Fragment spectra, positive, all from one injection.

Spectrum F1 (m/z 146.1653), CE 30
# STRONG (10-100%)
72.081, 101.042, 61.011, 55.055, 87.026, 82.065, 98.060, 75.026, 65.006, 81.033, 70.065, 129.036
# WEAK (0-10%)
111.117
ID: [M+H]+ of C7H19N3; probably spermidine, NCCCCNCCCN or a near isomer. Much of the strong signal is not assigned to this ion. The spectrum may be mixed. Observed at 6.1 min.

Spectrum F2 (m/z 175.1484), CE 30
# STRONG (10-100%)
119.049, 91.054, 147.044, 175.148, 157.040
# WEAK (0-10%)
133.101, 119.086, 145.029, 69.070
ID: The ion is C13H19+. Much of the strong signal is not assigned to this ion. The spectrum may be mixed. Observed at 5.9 min.

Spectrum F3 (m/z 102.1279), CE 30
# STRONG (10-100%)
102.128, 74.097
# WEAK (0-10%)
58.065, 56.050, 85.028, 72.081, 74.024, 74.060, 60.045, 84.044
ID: [M+H]+ of C6H15N; best candidate, uncertain: Triethylamine, CCN(CC)CC. Class: Organonitrogen compounds. Observed at 6.0 min.
Assigned peaks: 102.128 precursor; 74.097 C4H12N+ (loss of C2H4); 72.081 C4H10N+ (loss of C2H6); 58.065 C3H8N+ (loss of C3H8)
Structure candidates for C6H15N [M+H]+, most likely first: 52% Triethylamine, CCN(CC)CC; 48% none of these

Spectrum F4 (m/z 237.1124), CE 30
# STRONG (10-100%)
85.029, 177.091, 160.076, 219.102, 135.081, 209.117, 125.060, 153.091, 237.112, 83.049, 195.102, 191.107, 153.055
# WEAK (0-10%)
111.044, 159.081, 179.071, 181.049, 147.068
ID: Likely formula C13H16O4 ([M+H]+, ion C13H17O4+). Observed at 6.1 min.
Assigned peaks: 237.112 precursor; 219.102 C13H15O3+ (loss of H2O); 209.117 C12H17O3+ (loss of CO); 195.102 C11H15O3+ (loss of C2H2O); 191.107 C12H15O2+ (loss of CH2O2); 181.049 C9H9O4+ (loss of C4H8); 179.071 C10H11O3+ (loss of C3H6O); 177.091 C11H13O2+ (loss of C2H4O2); 159.081 C11H11O+ (loss of C2H6O3); 153.091 C9H13O2+ (loss of C4H4O2); 153.055 C8H9O3+ (loss of C5H8O); 135.081 C9H11O+; 125.060 C7H9O2+; 111.044 C6H7O2+; 85.029 C4H5O2+; 83.049 C5H7O+
Structure candidates for C13H16O4 [M+H]+, most likely first: 5% CC1(C)CC(=O)C2=C(C1)OC1OC(=O)CC21C; 5% CC1(C)CC(=O)C2=C(C1)OC1(C)OC(=O)CC21; 90% none of these

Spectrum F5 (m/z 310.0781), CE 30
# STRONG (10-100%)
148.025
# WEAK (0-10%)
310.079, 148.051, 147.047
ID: Best ion formula, uncertain: C11H20NO5S2+. Observed at 6.1 min.
Assigned peaks: 310.079 precursor; 148.025 C5H10NS2+; 147.047 C6H11O2S+
Structure candidates for C11H19NO5S2 [M+H]+, most likely first: 12% CSC=CCC(=N)SC1OC(CO)C(O)C(O)C1O (in silico); 88% none of these

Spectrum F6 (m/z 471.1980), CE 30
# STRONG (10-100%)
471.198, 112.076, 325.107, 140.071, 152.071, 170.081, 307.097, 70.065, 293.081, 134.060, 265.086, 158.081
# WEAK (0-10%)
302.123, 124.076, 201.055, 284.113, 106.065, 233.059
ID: Tentative formulas, best first: C21H31N2O10+ (91% of fragment height). If C21H31N2O10+: peaks explained: 325.107 C19H17O5+, 307.097 C19H15O4+, 302.123 C13H20NO7+, 293.081 C18H13O4+, 284.113 C13H18NO6+, 233.059 C16H9O2+, 201.055 C12H9O3+, 170.081 C8H12NO3+, 158.081 C7H12NO3+, 152.071 C8H10NO2+, 140.071 C7H10NO2+, 134.060 C8H8NO+, 124.076 C7H10NO+, 112.076 C6H10NO+, 106.065 C7H8N+, 70.065 C4H8N+. Observed at 5.9 min.

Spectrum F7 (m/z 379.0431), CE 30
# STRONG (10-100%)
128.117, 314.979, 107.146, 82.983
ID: The ion is C15H16KO9+. This ion alone may not settle the call. Much of the strong signal is not assigned to this ion. Observed at 6.0 min.

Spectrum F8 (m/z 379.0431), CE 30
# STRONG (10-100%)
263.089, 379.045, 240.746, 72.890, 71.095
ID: The ion is C15H16KO9+. This ion alone may not settle the call. Observed at 6.1 min.

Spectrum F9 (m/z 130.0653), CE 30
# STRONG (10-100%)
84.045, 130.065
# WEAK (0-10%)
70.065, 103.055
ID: The ion is C9H8N+. This scan alone may not settle the call. The spectrum may be mixed. Observed at 6.1 min.

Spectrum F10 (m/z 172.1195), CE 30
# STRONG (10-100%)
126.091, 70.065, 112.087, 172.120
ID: Best ion formula, uncertain: C6H14N5O+. The call may need more than this one scan. Observed at 5.9 min.
Assigned peaks: 172.120 precursor; 112.087 C5H10N3+ (loss of CH4N2O); 70.065 C4H8N+

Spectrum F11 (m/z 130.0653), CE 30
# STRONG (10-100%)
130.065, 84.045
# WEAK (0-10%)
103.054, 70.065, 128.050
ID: The ion is C9H8N+. This scan alone may not settle the call. The spectrum may be mixed. Observed at 6.0 min.

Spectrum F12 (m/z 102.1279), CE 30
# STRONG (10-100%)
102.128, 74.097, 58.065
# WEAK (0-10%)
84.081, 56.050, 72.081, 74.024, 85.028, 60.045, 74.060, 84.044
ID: [M+H]+ of C6H15N; best candidate, uncertain: Triethylamine, CCN(CC)CC. Class: Organonitrogen compounds. Observed at 6.2 min.
Assigned peaks: 102.128 precursor; 74.097 C4H12N+ (loss of C2H4); 72.081 C4H10N+ (loss of C2H6); 58.065 C3H8N+ (loss of C3H8)
Structure candidates for C6H15N [M+H]+, most likely first: 52% Triethylamine, CCN(CC)CC; 48% none of these

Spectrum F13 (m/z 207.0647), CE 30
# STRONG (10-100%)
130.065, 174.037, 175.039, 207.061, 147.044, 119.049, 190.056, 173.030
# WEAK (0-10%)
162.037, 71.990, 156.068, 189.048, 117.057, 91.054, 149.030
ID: The ion is C11H11O4+. May be an in-source fragment. Much of the strong signal is not assigned to this ion. The spectrum may be mixed. Observed at 6.0 min.

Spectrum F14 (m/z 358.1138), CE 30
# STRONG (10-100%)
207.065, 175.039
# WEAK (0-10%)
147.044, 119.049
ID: [M+NH4]+ of C15H16O9; best candidate, uncertain: Sinapoyl malate, COc1cc(C=CC(=O)OC(CC(=O)O)C(=O)O)cc(OC)c1O. Class: Cinnamic acids and derivatives. Observed at 6.0 min.
Assigned peaks: 207.065 C11H11O4+; 175.039 C10H7O3+; 147.044 C9H7O2+
Structure candidates for C15H16O9 [M+NH4]+, most likely first: 55% Sinapoyl malate, COc1cc(C=CC(=O)OC(CC(=O)O)C(=O)O)cc(OC)c1O; 45% none of these

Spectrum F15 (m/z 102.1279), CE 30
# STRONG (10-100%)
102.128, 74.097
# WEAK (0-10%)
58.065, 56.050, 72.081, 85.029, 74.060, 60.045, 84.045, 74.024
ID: [M+H]+ of C6H15N; best candidate, uncertain: Triethylamine, CCN(CC)CC. Class: Organonitrogen compounds. Observed at 6.1 min.
Assigned peaks: 102.128 precursor; 74.097 C4H12N+ (loss of C2H4); 72.081 C4H10N+ (loss of C2H6); 58.065 C3H8N+ (loss of C3H8)
Structure candidates for C6H15N [M+H]+, most likely first: 52% Triethylamine, CCN(CC)CC; 48% none of these

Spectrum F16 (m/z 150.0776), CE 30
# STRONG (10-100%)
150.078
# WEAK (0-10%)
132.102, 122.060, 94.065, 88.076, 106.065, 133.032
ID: The ion is C6H8N5+. This scan alone may not settle the call. Observed at 6.1 min.

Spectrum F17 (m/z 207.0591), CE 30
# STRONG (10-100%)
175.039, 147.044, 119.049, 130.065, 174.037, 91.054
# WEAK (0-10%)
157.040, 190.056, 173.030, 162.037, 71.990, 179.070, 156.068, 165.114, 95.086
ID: The ion is C10H11N2OS+. This scan alone may not settle the call. The spectrum may be mixed. Observed at 6.1 min.

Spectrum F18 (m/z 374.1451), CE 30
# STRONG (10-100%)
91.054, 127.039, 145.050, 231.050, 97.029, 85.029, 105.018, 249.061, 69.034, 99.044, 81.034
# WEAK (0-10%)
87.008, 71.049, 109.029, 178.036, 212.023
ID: Tentatively O=C(O)CC(=O)OCC1OC(OCc2ccccc2)C(O)C(O)C1O or a related isomer (C16H20O9, [M+NH4]+). Class: Organooxygen compounds. Observed at 5.9 min.
Assigned peaks: 249.061 C9H13O8+; 231.050 C9H11O7+; 145.050 C6H9O4+; 127.039 C6H7O3+; 109.029 C6H5O2+; 105.018 C3H5O4+; 99.044 C5H7O2+; 97.029 C5H5O2+; 91.054 C7H7+; 87.008 C3H3O3+; 85.029 C4H5O2+; 81.034 C5H5O+; 71.049 C4H7O+; 69.034 C4H5O+
Structure candidates for C16H20O9 [M+NH4]+, most likely first: 54% O=C(O)CC(=O)OCC1OC(OCc2ccccc2)C(O)C(O)C1O; 46% none of these

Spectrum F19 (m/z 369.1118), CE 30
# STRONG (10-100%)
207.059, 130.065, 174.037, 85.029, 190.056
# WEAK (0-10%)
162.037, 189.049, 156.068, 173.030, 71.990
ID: [M+H]+ of C16H20N2O6S, probably 3-Indolylmethyldesulfoglucosinolate, OCC1OC(SC(Cc2c[nH]c3ccccc23)=NO)C(O)C(O)C1O. Observed at 6.1 min.
Assigned peaks: 207.059 C10H11N2OS+ (piece *SC(Cc1c[nH]c2ccccc12)=NO); 190.056 C10H10N2S+•; 189.049 C10H9N2S+; 174.037 C10H8NS+; 162.037 C9H8NS+; 130.065 C9H8N+ indolylmethyl (quinolinium); 85.029 C4H5O2+; 71.990 C2H2NS+
Structure candidates for C16H20N2O6S [M+H]+, most likely first: 78% 3-Indolylmethyldesulfoglucosinolate, OCC1OC(SC(Cc2c[nH]c3ccccc23)=NO)C(O)C(O)C1O; 22% none of these

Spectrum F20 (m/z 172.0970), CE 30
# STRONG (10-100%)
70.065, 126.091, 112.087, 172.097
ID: Likely formula C8H13NO3 ([M+H]+, ion C8H14NO3+). The spectrum may be mixed. Observed at 5.9 min.
Assigned peaks: 172.097 precursor; 126.091 C7H12NO+ (loss of CH2O2); 70.065 C4H8N+

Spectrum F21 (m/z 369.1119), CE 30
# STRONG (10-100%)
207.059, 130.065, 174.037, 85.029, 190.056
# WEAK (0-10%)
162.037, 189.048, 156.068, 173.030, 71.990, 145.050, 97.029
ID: [M+H]+ of C16H20N2O6S, probably 3-Indolylmethyldesulfoglucosinolate, OCC1OC(SC(Cc2c[nH]c3ccccc23)=NO)C(O)C(O)C1O. Observed at 6.0 min.
Assigned peaks: 207.059 C10H11N2OS+ (piece *SC(Cc1c[nH]c2ccccc12)=NO); 190.056 C10H10N2S+•; 189.048 C10H9N2S+; 174.037 C10H8NS+; 162.037 C9H8NS+; 130.065 C9H8N+ indolylmethyl (quinolinium); 85.029 C4H5O2+; 71.990 C2H2NS+
Structure candidates for C16H20N2O6S [M+H]+, most likely first: 78% 3-Indolylmethyldesulfoglucosinolate, OCC1OC(SC(Cc2c[nH]c3ccccc23)=NO)C(O)C(O)C1O; 22% none of these

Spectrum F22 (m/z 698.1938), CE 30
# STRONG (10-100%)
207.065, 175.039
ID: Likely formula C30H32O18 ([M+NH4]+, ion C30H36NO18+). Observed at 5.9 min.
Assigned peaks: 207.065 C11H11O4+; 175.039 C10H7O3+

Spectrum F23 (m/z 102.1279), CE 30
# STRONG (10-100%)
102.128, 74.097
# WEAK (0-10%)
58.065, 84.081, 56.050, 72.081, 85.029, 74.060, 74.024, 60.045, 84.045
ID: [M+H]+ of C6H15N; best candidate, uncertain: Triethylamine, CCN(CC)CC. Class: Organonitrogen compounds. Observed at 5.9 min.
Assigned peaks: 102.128 precursor; 74.097 C4H12N+ (loss of C2H4); 72.081 C4H10N+ (loss of C2H6); 58.065 C3H8N+ (loss of C3H8)
Structure candidates for C6H15N [M+H]+, most likely first: 52% Triethylamine, CCN(CC)CC; 48% none of these

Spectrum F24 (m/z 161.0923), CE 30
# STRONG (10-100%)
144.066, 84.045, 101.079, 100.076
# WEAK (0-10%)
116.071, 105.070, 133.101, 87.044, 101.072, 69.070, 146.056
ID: Losses from the precursor: NH3 to 144.066. Small ions: 144.066 C6H10NO3+, 116.071 C5H10NO2+, 100.076 C5H10NO+, 87.044 C4H7O2+, 84.045 C4H6NO+. Observed at 5.9 min.

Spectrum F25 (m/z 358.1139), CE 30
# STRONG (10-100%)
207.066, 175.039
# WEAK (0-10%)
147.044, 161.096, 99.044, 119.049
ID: [M+NH4]+ of C15H16O9; best candidate, uncertain: Sinapoyl malate, COc1cc(C=CC(=O)OC(CC(=O)O)C(=O)O)cc(OC)c1O. Class: Cinnamic acids and derivatives. Observed at 5.9 min.
Assigned peaks: 207.066 C11H11O4+; 175.039 C10H7O3+; 161.096 C11H13O+; 147.044 C9H7O2+; 119.049 C8H7O+; 99.044 C5H7O2+
Structure candidates for C15H16O9 [M+NH4]+, most likely first: 55% Sinapoyl malate, COc1cc(C=CC(=O)OC(CC(=O)O)C(=O)O)cc(OC)c1O; 45% none of these

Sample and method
Sample origin: Arabidopsis thaliana
MS platform: Thermo Q Exactive HF hybrid Orbitrap
Run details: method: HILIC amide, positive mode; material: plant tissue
Dataset: Arabidopsis Nit1 knockout metabolomics
